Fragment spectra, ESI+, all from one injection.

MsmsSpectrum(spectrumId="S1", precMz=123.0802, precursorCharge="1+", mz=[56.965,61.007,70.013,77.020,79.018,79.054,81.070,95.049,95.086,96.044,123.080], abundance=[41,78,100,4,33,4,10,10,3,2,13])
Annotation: Neutral losses: C2H4 to 95.049. Assigned ions: 95.049 C6H7O+, 81.070 C6H9+, 79.018 C5H3O+. Likely formula C8H10O ([M+H]+, ion C8H11O+). RT = 9.9 min

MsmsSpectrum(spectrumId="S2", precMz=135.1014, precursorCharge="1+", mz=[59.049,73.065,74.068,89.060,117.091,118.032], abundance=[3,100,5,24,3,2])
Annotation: Neutral losses: C2H6O to 89.060. Peaks explained: 89.060 C4H9O2+, 73.065 C4H9O+. [M+H]+ of C6H14O3, probably 2-(2-Ethoxyethoxy)ethanol, CCOCCOCCO. Class: Organooxygen compounds. Confidence 0.80. RT = 9.9 min.
Structure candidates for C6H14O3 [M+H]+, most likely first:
2-(2-Ethoxyethoxy)ethanol, CCOCCOCCO (80%)
not listed (20%)

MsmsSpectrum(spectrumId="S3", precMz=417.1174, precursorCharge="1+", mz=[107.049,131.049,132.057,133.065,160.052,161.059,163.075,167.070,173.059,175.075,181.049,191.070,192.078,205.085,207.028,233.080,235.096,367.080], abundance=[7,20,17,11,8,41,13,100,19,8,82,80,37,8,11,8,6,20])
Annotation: Main product ions: 367.080 C20H15O7+, 191.070 C11H11O3+, 181.049 C9H9O4+, 167.070 C9H11O3+, 161.059 C10H9O2+, 131.049 C9H7O+. [M+H]+ of C21H20O9; a weak lead is Cleomiscosin C, COc1cc(C2Oc3c(OC)cc4ccc(=O)oc4c3OC2CO)cc(OC)c1O or something close to it. Confidence 0.52. RT = 9.9 min.
Structure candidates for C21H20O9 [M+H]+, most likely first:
Cleomiscosin C, COc1cc(C2Oc3c(OC)cc4ccc(=O)oc4c3OC2CO)cc(OC)c1O (16%)
Aleuritin, COc1cc(C2Oc3c(OC)cc4oc(=O)ccc4c3OC2CO)cc(OC)c1O (4%)
Clemiscosin D, COc1cc(C2Oc3c(c(OC)cc4ccc(=O)oc34)OC2CO)cc(OC)c1O (4%)
not listed (76%)

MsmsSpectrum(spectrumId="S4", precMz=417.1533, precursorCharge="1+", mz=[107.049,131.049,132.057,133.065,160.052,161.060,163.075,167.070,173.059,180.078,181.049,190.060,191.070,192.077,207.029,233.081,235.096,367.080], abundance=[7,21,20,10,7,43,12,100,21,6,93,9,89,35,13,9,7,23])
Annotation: Fragments: 191.070 C11H11O3+, 181.049 C9H9O4+, 167.070 C9H11O3+. Tentative composition C22H25O8+. Confidence 0.84. RT = 9.9 min

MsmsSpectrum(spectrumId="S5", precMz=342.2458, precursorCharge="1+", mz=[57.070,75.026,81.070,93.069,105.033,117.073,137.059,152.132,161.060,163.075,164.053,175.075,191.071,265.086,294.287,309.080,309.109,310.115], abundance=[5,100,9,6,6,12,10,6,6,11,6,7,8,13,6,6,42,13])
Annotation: Small ions: 81.070 C6H9+, 57.070 C4H9+. No confident formula. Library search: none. RT = 9.9 min

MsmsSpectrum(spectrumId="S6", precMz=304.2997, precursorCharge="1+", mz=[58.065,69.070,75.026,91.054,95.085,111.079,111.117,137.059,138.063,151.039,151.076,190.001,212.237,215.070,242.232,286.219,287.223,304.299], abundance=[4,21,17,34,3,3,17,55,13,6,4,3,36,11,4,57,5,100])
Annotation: Peaks explained: 212.237 C14H30N+, 111.117 C8H15+, 95.085 C7H11+, 91.054 C7H7+, 69.070 C5H9+, 58.065 C3H8N+. Ion formula C21H38N+; adduct and structure open. RT = 9.9 min

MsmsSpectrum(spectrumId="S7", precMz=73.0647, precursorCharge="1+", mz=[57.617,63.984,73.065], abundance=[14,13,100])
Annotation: Ion formula C4H9O+; adduct and structure open. A better scan would help confirm this. RT = 9.9 min

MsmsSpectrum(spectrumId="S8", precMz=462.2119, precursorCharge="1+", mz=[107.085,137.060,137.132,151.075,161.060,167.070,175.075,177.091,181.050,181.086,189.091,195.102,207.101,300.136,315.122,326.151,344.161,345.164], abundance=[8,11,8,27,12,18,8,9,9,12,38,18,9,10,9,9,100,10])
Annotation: Fragment formulas: 195.102 C11H15O3+, 189.091 C12H13O2+, 167.070 C9H11O3+, 151.075 C9H11O2+. Likely formula C24H28O8 ([M+NH4]+, ion C24H32NO8+). Confidence 0.83. RT = 9.9 min

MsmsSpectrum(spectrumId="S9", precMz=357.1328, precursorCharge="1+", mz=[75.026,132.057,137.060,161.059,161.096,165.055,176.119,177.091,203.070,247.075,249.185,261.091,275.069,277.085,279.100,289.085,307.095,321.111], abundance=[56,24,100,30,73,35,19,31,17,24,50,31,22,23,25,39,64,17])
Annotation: Neutral losses: 2 H2O to 321.111. Fragment formulas: 307.095 C19H15O4+, 289.085 C19H13O3+, 177.091 C11H13O2+, 165.055 C9H9O3+, 161.096 C11H13O+, 137.060 C8H9O2+. Likely formula C20H20O6 ([M+H]+, ion C20H21O6+). Confidence 0.81. RT = 10.0 min.
Structure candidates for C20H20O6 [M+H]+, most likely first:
Balanophonin, COc1cc(C2Oc3c(OC)cc(C=CC=O)cc3C2CO)ccc1O (22%)
Acutissimalignan b, COc1cc(C=C2C(=O)OCC2Cc2ccc(O)c(OC)c2)ccc1O (4%)
Conidendrin, COc1cc(C2c3cc(O)c(OC)cc3CC3C(=O)OCC32)ccc1O (3%)
COc1cc2c(cc1O)-c1c(OC)cc(C=CC=O)cc1C(CO)C2O (3%)
not listed (68%)

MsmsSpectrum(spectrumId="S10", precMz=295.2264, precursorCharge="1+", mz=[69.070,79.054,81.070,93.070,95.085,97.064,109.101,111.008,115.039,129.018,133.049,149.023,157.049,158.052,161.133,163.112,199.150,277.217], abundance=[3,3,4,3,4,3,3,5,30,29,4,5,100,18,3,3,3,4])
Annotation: Ion formula C18H31O3+; adduct and structure open. A better scan would help confirm this. Some main peaks are unassigned, so the spectrum may be mixed. RT = 10.0 min

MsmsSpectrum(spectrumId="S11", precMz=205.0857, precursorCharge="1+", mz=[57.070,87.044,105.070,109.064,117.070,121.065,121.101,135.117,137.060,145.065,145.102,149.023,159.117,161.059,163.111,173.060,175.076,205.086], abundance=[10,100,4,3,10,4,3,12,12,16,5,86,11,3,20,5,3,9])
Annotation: Neutral losses: C4H8 to 149.023, C2H4O2 to 145.065. Fragment formulas: 149.023 C8H5O3+, 87.044 C4H7O2+. [M+H-H2O]+ of C12H14O4, probably Monobutyl phthalate, CCCCOC(=O)c1ccccc1C(=O)O. Confidence 0.76. RT = 10.0 min.
Structure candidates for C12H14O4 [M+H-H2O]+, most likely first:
Monobutyl phthalate, CCCCOC(=O)c1ccccc1C(=O)O (76%)
not listed (24%)

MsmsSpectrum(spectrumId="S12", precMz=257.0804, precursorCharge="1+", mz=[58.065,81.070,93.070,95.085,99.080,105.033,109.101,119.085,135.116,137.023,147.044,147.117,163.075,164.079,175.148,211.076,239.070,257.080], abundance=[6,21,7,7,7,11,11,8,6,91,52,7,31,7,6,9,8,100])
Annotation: Neutral losses: CH2O2 to 211.076. Main product ions: 147.044 C9H7O2+, 137.023 C7H5O3+, 105.033 C7H5O+. [M+H]+ of C15H12O4; a weak lead is isoliquiritigenin, O=C(C=Cc1ccc(O)cc1)c1ccc(O)cc1O or something close to it. Confidence 0.62. RT = 10.0 min.
Structure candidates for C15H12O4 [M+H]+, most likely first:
isoliquiritigenin, O=C(C=Cc1ccc(O)cc1)c1ccc(O)cc1O (18%)
O=C1C(=C2C=CC(O)=CC2)COc2cc(O)ccc21 (9%)
Liquiritigenin, O=C1CC(c2ccc(O)cc2)Oc2cc(O)ccc21 (8%)
not listed (65%)

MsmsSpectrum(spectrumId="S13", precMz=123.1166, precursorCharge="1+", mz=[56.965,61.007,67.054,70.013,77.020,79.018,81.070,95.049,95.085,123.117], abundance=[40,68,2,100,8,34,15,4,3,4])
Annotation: Neutral losses: C3H6 to 81.070. Tentative composition C9H15+. The call may need more than this one scan. Some main peaks are unassigned, so the spectrum may be mixed. RT = 10.0 min

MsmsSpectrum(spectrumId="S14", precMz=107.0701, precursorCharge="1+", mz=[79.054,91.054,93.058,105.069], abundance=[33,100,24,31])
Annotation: Ion formula C4H11O3+; adduct and structure open. RT = 10.0 min

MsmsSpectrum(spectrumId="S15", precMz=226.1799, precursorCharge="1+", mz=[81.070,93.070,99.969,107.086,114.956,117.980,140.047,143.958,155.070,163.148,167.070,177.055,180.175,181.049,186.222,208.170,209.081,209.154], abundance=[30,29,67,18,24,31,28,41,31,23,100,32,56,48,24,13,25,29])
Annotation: Neutral losses: NH3 to 209.154, H2O to 208.170, CH2O2 to 180.175. Tentative composition C13H24NO2+. Some main peaks are unassigned, so the spectrum may be mixed. RT = 10.0 min

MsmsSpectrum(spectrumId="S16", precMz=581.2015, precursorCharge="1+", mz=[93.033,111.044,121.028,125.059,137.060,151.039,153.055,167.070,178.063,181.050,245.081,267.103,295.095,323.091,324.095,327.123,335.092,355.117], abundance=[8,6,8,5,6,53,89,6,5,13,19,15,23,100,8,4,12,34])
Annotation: Fragment formulas: 355.117 C20H19O6+, 323.091 C19H15O5+, 153.055 C8H9O3+, 151.039 C8H7O3+. Tentative composition C31H33O11+. Confidence 0.79. RT = 10.0 min

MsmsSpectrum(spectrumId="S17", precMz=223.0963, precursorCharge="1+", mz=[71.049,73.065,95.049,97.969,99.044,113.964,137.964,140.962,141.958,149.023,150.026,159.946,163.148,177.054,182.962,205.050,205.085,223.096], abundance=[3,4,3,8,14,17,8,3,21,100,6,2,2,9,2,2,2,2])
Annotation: Peaks explained: 177.054 C10H9O3+, 149.023 C8H5O3+, 99.044 C5H7O2+. [M+H]+ of C12H14O4; best candidate, uncertain: Diethyl phthalate, CCOC(=O)c1ccccc1C(=O)OCC. Class: Benzene and substituted derivatives. Confidence 0.57. RT = 10.1 min.
Structure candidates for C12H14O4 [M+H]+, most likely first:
Diethyl phthalate, CCOC(=O)c1ccccc1C(=O)OCC (57%)
not listed (43%)

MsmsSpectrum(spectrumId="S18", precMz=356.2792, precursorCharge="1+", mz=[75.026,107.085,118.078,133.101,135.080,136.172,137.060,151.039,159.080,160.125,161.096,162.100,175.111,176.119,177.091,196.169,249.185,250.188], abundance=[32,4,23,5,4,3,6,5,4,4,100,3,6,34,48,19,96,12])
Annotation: Main product ions: 177.091 C11H13O2+, 161.096 C11H13O+. [M+NH4]+ of C20H34O4; best candidate, uncertain: 1,4-bis(2-tert-butylperoxypropan-2-yl)benzene, CC(C)(C)OOC(C)(C)c1ccc(C(C)(C)OOC(C)(C)C)cc1. Confidence 0.56. RT = 10.1 min.
Structure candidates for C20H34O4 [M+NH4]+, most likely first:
1,4-bis(2-tert-butylperoxypropan-2-yl)benzene, CC(C)(C)OOC(C)(C)c1ccc(C(C)(C)OOC(C)(C)C)cc1 (56%)
not listed (44%)

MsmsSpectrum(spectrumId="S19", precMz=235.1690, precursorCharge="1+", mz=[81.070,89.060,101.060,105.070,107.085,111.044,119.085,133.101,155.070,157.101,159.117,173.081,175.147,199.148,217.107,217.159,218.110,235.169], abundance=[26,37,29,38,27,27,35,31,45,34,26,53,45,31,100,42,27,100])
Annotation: Neutral losses: H2O to 217.159, 2 H2O to 199.148, C2H4O2 to 175.147. Fragments: 217.159 C15H21O+, 199.148 C15H19+, 175.147 C13H19+, 157.101 C12H13+, 119.085 C9H11+, 105.070 C8H9+. Likely formula C15H22O2 ([M+H]+, ion C15H23O2+). Confidence 0.91. RT = 10.1 min

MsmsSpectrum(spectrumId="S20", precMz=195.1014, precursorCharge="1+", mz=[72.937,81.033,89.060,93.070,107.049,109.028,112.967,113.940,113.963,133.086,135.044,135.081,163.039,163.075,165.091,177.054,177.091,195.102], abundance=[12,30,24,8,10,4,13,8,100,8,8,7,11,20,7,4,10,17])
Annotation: Neutral losses: CH4O to 163.075. Fragments: 177.091 C11H13O2+, 163.075 C10H11O2+, 135.044 C8H7O2+, 107.049 C7H7O+, 93.070 C7H9+, 81.033 C5H5O+. Likely formula C11H14O3 ([M+H]+, ion C11H15O3+). Some main peaks are unassigned, so the spectrum may be mixed. RT = 10.1 min

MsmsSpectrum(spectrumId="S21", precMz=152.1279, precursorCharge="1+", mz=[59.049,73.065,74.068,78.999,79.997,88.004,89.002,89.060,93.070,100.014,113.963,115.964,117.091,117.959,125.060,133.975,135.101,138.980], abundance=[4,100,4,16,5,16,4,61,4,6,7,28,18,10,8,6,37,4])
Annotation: Neutral losses: NH3 to 135.101, H2O + NH3 to 117.091. Main product ions: 135.101 C6H15O3+, 117.091 C6H13O2+, 89.060 C4H9O2+, 73.065 C4H9O+, 59.049 C3H7O+. [M+NH4]+ of C6H14O3; best candidate, uncertain: 2-(2-Ethoxyethoxy)ethanol, CCOCCOCCO. Class: Organooxygen compounds. Confidence 0.58. RT = 10.1 min.
Structure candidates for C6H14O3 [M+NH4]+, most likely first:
2-(2-Ethoxyethoxy)ethanol, CCOCCOCCO (58%)
not listed (42%)

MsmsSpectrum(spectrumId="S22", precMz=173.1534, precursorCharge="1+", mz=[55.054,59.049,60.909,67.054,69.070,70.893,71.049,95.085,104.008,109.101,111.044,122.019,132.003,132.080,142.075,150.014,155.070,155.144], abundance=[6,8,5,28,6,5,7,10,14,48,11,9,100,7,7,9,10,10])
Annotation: Fragment formulas: 155.144 C10H19O+, 109.101 C8H13+, 95.085 C7H11+, 67.054 C5H7+. Likely formula C10H20O2 ([M+H]+, ion C10H21O2+). RT = 10.1 min

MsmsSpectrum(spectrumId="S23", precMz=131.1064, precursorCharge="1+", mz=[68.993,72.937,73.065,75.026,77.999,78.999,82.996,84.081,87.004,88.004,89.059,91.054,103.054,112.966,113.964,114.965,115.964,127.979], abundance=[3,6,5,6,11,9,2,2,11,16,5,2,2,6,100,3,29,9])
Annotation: Tentative composition C7H15O2+. This ion alone may not settle the call. Some main peaks are unassigned, so the spectrum may be mixed. RT = 10.2 min

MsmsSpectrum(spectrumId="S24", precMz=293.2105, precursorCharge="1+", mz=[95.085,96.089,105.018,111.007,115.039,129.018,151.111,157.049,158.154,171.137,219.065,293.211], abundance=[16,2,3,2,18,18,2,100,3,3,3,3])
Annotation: Ion formula C18H29O3+; adduct and structure open. A better scan would help confirm this. Some main peaks are unassigned, so the spectrum may be mixed. RT = 10.2 min

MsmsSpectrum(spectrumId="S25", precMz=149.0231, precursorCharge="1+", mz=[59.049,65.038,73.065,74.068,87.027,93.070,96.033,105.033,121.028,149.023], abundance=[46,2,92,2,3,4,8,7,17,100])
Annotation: Neutral losses: CO to 121.028. Tentative composition C8H5O3+. A better scan would help confirm this. Some main peaks are unassigned, so the spectrum may be mixed. RT = 10.2 min

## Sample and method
The study covers: Bacteria, Fungi
MS platform: Q Exactive Plus
Study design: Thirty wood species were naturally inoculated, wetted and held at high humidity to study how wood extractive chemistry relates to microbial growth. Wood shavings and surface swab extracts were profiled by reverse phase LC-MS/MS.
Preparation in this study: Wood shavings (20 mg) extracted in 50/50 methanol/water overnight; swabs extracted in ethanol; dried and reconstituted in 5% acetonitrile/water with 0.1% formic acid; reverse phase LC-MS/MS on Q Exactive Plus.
This injection: method: reverse phase LC-MS/MS, Q Exactive Plus; extract: 50% methanol soak; material: wood shavings extract
Project: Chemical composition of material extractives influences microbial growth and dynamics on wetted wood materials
Tags: metabolomics, built environment, wood
